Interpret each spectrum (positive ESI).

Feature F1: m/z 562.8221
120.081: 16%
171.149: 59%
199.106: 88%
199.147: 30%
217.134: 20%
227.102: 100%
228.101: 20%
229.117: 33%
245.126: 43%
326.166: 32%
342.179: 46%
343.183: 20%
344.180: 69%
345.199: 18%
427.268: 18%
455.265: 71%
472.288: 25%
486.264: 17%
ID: Low-mass fragments fit 171.149 C9H19N2O+, 120.081 C8H10N+. Eluted at 302 s.

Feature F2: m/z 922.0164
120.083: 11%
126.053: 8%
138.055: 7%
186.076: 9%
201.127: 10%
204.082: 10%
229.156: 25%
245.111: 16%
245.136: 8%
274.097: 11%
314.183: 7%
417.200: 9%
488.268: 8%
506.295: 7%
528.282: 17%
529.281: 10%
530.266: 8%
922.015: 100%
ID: Low-mass fragments fit 138.055 C7H8NO2+. Eluted at 388 s.

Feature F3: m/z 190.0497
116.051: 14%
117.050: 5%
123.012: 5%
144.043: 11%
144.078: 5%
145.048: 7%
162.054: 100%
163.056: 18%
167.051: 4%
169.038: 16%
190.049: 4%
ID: C10H8NO3+; most likely C10H7NO3 as [M+H]+. No structure assigned. A better scan would help confirm this. Eluted at 329 s.
Peaks: m/z 162.054 C9H8NO2+ loss of CO; m/z 190.049 precursor
Candidates for C10H7NO3 [M+H]+, with the chance of each: Kynurenic acid, O=C(O)c1cc(=O)c2ccccc2[nH]1 0.25; 8-hydroxy-2-quinolinecarboxylic acid, O=C(O)c1ccc2cccc(O)c2n1 0.07; not listed 0.68

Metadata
MS platform: maXis
Run type: blank
Method: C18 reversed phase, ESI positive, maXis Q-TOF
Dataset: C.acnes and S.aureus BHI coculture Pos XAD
